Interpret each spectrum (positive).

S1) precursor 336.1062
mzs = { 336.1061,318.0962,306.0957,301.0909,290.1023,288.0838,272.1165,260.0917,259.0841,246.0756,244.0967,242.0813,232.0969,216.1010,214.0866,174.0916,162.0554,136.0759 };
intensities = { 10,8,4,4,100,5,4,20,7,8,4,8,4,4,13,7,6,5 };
ann = ["C16H18NO7+ (precursor)","C16H16NO6+ (loss of H2O)","","","C15H16NO5+ (loss of CH2O2)","","","C14H14NO4+ (loss of C2H4O3)","","C13H12NO4+ (loss of C3H6O3)","C14H14NO3+ (loss of C2H4O4)","C14H12NO3+ (loss of C2H6O4)","","","C13H12NO2+","C11H12NO+","C9H8NO2+","C8H10NO+"]
Result: Likely formula C16H17NO7 ([M+H]+, ion C16H18NO7+). It comes off at 1.6 min.
Structure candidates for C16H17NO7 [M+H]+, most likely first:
- Salfredin A7, CC(C(=O)O)C1Cc2c(cc3c(c2O)CN(C(C)C(=O)O)C3=O)O1, p=13%
- CCN1C(=O)c2c(cc3c(c2O)OCO3)C2=CC(O)C(O)C(O)C21, p=3%
- other, p=84%

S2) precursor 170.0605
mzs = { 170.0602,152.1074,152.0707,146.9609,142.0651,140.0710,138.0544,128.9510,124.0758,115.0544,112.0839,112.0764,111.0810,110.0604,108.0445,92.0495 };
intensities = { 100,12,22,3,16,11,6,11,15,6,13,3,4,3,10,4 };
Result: The ion is C11H8NO+. A better scan would help confirm this. It comes off at 1.1 min.

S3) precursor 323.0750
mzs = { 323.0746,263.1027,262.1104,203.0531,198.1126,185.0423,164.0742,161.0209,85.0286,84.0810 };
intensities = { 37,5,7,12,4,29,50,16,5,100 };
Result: Neutral losses: C6H10O5 to 161.0209. Low-mass fragments fit 84.0810 C5H10N+. No confident formula. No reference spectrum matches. It comes off at 1.4 min.

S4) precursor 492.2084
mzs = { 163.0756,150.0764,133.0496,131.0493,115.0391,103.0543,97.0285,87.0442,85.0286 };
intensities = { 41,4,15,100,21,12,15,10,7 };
ann = ["C10H11O2+","C5H12NO4+","C5H9O4+","C9H7O+","C5H7O3+","C8H7+","C5H5O2+","C4H7O2+","C4H5O2+"]
Result: [M+NH4]+ of C21H30O12; a weak lead is COc1cc(C=CCO)ccc1OC1OC(COC2OCC(O)(CO)C2O)C(O)C(O)C1O or something close to it. It comes off at 1.6 min.
Structure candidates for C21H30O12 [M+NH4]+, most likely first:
- COc1cc(C=CCO)ccc1OC1OC(CO)C(O)C(OC2OCC(O)(CO)C2O)C1O, p=6%
- COc1cc(C=CCOC2OC(COC3OCC(O)(CO)C3O)C(O)C(O)C2O)ccc1O, p=4%
- COc1cc(C=CCO)ccc1OC1OC(COC2OCC(O)(CO)C2O)C(O)C(O)C1O, p=4%
- other, p=86%

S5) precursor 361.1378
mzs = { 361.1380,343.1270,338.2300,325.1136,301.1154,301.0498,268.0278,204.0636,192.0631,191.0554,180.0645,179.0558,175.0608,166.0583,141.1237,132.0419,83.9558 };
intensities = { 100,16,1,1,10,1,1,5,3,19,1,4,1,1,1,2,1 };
ann = ["C16H22N2NaO6+ (precursor)","C16H20N2NaO5+ (loss of H2O)","","","C14H18N2NaO4+ (loss of C2H4O2)","","","C9H11NNaO3+","C8H11NNaO3+","C7H11O6+","","C6H11O6+","C7H11O5+","","","C6H7NNaO+",""]
Result: Likely formula C16H22N2O6 ([M+Na]+, ion C16H22N2NaO6+). Another ion of the same compound would help confirm this. It comes off at 1.4 min.

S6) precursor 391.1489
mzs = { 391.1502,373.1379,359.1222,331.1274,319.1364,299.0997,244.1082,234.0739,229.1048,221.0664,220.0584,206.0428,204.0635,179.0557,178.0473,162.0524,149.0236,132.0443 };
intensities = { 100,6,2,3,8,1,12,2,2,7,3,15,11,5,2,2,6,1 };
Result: Neutral losses: H2O to 373.1379, CH4O to 359.1222, C2H4O2 to 331.1274. Ranked ion formulas (unconfirmed): C15H29NaO8P+, score 0.49. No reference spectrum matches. It comes off at 1.7 min.

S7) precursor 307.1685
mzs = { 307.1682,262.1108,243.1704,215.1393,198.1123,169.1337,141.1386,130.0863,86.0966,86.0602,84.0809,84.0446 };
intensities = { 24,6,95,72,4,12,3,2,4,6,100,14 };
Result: Ranked ion formulas (unconfirmed): C13H27N2O4S+, score 0.78. The first would be C13H26N2O4S as [M+H]+. Under C13H27N2O4S+: assigned ions: 262.1108 C11H20NO4S+, 243.1704 C12H23N2O3+, 215.1393 C10H19N2O3+, 198.1123 C10H16NO3+, 169.1337 C9H17N2O+, 86.0966 C5H12N+, 86.0602 C4H8NO+, 84.0809 C5H10N+, 84.0446 C4H6NO+. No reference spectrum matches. It comes off at 1.1 min.

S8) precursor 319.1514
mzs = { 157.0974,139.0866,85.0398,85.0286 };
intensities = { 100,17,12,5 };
ann = ["C7H13N2O2+","C7H11N2O+","C3H5N2O+","C4H5O2+"]
Result: Ion formula probably C13H23N2O7+. It comes off at 0.7 min.

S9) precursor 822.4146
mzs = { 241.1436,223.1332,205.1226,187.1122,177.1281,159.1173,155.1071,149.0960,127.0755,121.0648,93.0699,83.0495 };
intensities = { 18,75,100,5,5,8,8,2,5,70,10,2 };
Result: Low-mass fragments fit 159.1173 C12H15+, 155.1071 C9H15O2+, 127.0755 C7H11O2+, 121.0648 C8H9O+, 93.0699 C7H9+. No confident formula. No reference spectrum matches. It comes off at 1.5 min.

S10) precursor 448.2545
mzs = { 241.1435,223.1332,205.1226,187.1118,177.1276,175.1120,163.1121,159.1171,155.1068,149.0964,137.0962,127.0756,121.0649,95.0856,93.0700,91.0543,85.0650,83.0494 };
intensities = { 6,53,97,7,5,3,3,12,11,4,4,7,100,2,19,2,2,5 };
ann = ["C13H21O4+","C13H19O3+","C13H17O2+","C13H15O+","C12H17O+","","","C12H15+","C9H15O2+","","","C7H11O2+","C8H9O+","","C7H9+","","","C5H7O+"]
Result: Ion formula probably C21H38NO9+. It comes off at 1.4 min.

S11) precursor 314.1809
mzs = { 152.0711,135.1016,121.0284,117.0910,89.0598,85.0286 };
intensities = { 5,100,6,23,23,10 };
ann = ["C8H10NO2+","C6H15O3+","C7H5O2+","C6H13O2+","C4H9O2+","C4H5O2+"]
Result: Ion formula probably C12H28NO8+. It comes off at 0.7 min.

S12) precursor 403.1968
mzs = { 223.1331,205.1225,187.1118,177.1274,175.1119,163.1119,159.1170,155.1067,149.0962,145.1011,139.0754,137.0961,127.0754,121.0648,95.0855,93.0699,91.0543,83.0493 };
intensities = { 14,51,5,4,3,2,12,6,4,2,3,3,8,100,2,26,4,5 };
ann = ["C13H19O3+","C13H17O2+","C13H15O+","","","","C12H15+","C9H15O2+","C10H13O+","","","","C7H11O2+","C8H9O+","","C7H9+","","C5H7O+"]
Result: Likely formula C19H30O9 ([M+H]+, ion C19H31O9+). It comes off at 1.4 min.

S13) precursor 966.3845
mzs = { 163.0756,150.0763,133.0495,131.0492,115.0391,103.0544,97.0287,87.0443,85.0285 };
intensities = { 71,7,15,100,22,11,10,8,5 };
ann = ["C10H11O2+","C5H12NO4+","C5H9O4+","C9H7O+","C5H7O3+","C8H7+","C5H5O2+","C4H7O2+","C4H5O2+"]
Result: Ion formula probably C42H64NO24+. It comes off at 1.6 min.

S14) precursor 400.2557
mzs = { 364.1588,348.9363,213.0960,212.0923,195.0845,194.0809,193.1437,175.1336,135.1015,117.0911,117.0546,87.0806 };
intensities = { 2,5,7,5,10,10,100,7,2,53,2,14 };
ann = ["","","","C10H14NO4+","","C10H12NO3+","C9H21O4+","C9H19O3+","","C6H13O2+","","C5H11O+"]
Result: Ion formula probably C17H38NO9+. It comes off at 1.6 min.

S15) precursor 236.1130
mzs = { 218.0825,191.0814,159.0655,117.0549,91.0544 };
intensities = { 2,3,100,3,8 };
ann = ["","","C7H11O4+ (loss of C2H7NO2)","","C7H7+"]
Result: Likely triacetin, CC(=O)OCC(COC(C)=O)OC(C)=O or a close isomer (C9H14O6, [M+NH4]+). It comes off at 1.4 min.
Structure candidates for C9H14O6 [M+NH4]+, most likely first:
- triacetin, CC(=O)OCC(COC(C)=O)OC(C)=O, p=44%
- other, p=56%

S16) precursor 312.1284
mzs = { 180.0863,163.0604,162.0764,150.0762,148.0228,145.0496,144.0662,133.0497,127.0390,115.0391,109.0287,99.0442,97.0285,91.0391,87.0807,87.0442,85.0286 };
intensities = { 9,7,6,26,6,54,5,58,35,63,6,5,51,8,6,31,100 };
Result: Neutral losses: C6H10O5 to 150.0762. Low-mass fragments fit 163.0604 C6H11O5+, 162.0764 C6H12NO4+, 150.0762 C5H12NO4+, 133.0497 C5H9O4+, 127.0390 C6H7O3+, 115.0391 C5H7O3+, 109.0287 C6H5O2+, 97.0285 C5H5O2+, 91.0391 C3H7O3+, 87.0807 C5H11O+, 87.0442 C4H7O2+, 85.0286 C4H5O2+. No confident formula. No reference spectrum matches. It comes off at 1.6 min.

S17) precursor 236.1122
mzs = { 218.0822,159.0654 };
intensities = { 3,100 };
ann = ["","C7H11O4+ (loss of C2H7NO2)"]
Result: [M+NH4]+ of C9H14O6; best candidate, uncertain: triacetin, CC(=O)OCC(COC(C)=O)OC(C)=O. It comes off at 0.7 min.
Structure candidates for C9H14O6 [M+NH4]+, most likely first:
- triacetin, CC(=O)OCC(COC(C)=O)OC(C)=O, p=56%
- other, p=44%

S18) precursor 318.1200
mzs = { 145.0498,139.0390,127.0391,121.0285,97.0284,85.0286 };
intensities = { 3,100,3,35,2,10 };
ann = ["","C7H7O3+","","C7H5O2+","","C4H5O2+"]
Result: [M+NH4]+ of C13H16O8; a weak lead is Benzoic acid + 1O, O-Hex, O=C(O)c1ccc(OC2OC(CO)C(O)C(O)C2O)cc1 or something close to it. Likely class: Organooxygen compounds. It comes off at 1.5 min.
Structure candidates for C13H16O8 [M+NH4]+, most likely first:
- Benzoic acid + 1O, O-Hex, O=C(O)c1ccc(OC2OC(CO)C(O)C(O)C2O)cc1, p=14%
- glucosyl salicylate, O=C(OC1OC(CO)C(O)C(O)C1O)c1ccccc1O, p=4%
- 1-(4-Hydroxybenzoyl)glucose, O=C(OC1OC(CO)C(O)C(O)C1O)c1ccc(O)cc1, p=4%
- other, p=78%

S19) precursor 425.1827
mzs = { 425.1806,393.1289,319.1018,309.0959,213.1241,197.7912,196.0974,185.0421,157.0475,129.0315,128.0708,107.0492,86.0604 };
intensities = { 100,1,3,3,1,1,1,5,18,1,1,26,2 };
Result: Low-mass fragments fit 107.0492 C7H7O+, 86.0604 C4H8NO+. No confident formula. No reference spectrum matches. It comes off at 1.6 min.

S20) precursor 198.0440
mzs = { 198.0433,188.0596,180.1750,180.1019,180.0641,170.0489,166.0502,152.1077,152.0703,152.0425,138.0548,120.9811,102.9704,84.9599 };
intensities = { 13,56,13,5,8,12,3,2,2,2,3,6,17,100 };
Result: Likely calcium adduct ion: CaC7H12NO3+. It comes off at 1.0 min.

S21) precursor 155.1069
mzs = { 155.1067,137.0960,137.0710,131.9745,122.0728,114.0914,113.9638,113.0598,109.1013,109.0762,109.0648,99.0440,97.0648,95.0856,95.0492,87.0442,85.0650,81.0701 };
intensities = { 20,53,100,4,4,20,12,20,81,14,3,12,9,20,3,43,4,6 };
ann = ["C9H15O2+ (precursor)","C9H13O+ (loss of H2O)","","","","","","C6H9O2+ (loss of C3H6)","C8H13+ (loss of CH2O2)","","","C5H7O2+ (loss of C4H8)","C6H9O+ (loss of C3H6O)","C7H11+ (loss of C2H4O2)","","C4H7O2+ (loss of C5H8)","","C6H9+ (loss of C3H6O2)"]
Result: Likely formula C9H14O2 ([M+H]+, ion C9H15O2+). It comes off at 1.4 min.

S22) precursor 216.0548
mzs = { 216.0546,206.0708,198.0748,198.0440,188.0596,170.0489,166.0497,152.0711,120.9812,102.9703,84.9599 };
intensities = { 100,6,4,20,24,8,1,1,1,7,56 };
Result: Likely calcium adduct ion: CaC8H13N2ONa+. It comes off at 1.0 min.

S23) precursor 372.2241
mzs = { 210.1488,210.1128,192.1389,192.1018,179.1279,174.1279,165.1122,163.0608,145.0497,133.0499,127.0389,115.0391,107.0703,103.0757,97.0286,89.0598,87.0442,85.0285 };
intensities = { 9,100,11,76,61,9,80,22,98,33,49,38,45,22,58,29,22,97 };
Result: Low-mass fragments fit 174.1279 C12H16N+, 145.0497 C6H9O4+, 133.0499 C5H9O4+, 127.0389 C6H7O3+, 115.0391 C5H7O3+, 107.0703 C4H11O3+, 103.0757 C5H11O2+, 97.0286 C5H5O2+, 89.0598 C4H9O2+, 87.0442 C4H7O2+, 85.0285 C4H5O2+. No confident formula. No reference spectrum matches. It comes off at 0.7 min.

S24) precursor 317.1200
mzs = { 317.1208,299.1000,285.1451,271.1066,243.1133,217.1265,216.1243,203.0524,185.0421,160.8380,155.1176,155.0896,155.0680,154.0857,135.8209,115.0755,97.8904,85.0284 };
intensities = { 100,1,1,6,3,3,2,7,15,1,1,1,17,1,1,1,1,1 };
ann = ["C12H22NaO8+ (precursor)","","","","","","","C6H12NaO6+","C6H10NaO5+","","","","C6H12NaO3+","","","C6H11O2+","","C4H5O2+"]
Result: Likely formula C12H22O8 ([M+Na]+, ion C12H22NaO8+). It comes off at 1.5 min.

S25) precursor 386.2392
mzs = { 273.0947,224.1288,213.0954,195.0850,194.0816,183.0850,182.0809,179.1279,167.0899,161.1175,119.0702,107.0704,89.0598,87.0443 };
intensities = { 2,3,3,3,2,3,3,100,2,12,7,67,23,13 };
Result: Low-mass fragments fit 161.1175 C8H17O3+, 119.0702 C5H11O3+, 107.0704 C4H11O3+, 89.0598 C4H9O2+, 87.0443 C4H7O2+. Ranked ion formulas (unconfirmed): C16H36NO9+, score 0.44. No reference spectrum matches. It comes off at 0.7 min.

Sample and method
Organism: Cucumis melo
Mass spectrometer: Q Exactive
Treatment: Pseudomonas 3610
Material: leaf 6
Project: bacterized plants
Accession: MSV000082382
